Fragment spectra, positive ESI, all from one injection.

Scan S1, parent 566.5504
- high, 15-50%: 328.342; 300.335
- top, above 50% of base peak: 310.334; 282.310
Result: Ion formula C36H72NO3+; adduct and structure open. This scan alone may not settle the call. Much of the strong signal is not assigned to this ion. RT = 23.4 min

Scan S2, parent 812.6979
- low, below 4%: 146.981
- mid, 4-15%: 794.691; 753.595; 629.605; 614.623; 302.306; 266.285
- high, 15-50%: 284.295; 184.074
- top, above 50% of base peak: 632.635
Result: A weak lead: HexCer 42:1;O2, C48H93NO8, [M+H]+. RT = 23.6 min.
Peaks: 184.074 C9H12O4+• | 266.285 C18H36N+ | 284.295 C18H38NO+ | 302.306 C18H40NO2+ | 614.623 C42H80NO+ | 632.635 C42H82NO2+ | 794.691 C48H92NO7+ loss of H2O

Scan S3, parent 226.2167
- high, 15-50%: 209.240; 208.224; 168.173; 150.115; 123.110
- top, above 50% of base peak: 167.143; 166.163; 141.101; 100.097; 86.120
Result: Ion formula probably C14H28NO+. This scan alone may not settle the call. RT = 23.6 min

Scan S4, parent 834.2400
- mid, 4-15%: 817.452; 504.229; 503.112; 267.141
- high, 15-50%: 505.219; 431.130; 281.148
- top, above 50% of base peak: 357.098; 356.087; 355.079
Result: Reads as siloxane background ion. This scan alone may not settle the call. RT = 23.4 min

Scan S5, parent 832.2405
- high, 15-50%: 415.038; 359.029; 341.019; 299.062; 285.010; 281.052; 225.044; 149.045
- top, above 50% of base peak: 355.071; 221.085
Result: By mass alone: 149.045 C5H9O5+. RT = 23.4 min

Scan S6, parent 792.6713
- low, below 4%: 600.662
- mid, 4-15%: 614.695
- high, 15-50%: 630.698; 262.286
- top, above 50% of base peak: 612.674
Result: Ion formula probably C48H90NO7+. This scan alone may not settle the call. RT = 23.5 min

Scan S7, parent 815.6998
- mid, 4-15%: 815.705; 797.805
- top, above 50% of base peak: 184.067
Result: Ion formula probably C47H96N2O6P+. Much of the strong signal is not assigned to this ion. RT = 23.4 min

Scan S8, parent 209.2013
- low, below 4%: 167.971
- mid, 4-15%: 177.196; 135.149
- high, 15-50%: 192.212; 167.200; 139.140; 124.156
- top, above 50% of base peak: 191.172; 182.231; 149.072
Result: Ion formula C13H25N2+; adduct and structure open. This scan alone may not settle the call. RT = 23.5 min

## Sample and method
Instrument: LTQ Velos ETD
Study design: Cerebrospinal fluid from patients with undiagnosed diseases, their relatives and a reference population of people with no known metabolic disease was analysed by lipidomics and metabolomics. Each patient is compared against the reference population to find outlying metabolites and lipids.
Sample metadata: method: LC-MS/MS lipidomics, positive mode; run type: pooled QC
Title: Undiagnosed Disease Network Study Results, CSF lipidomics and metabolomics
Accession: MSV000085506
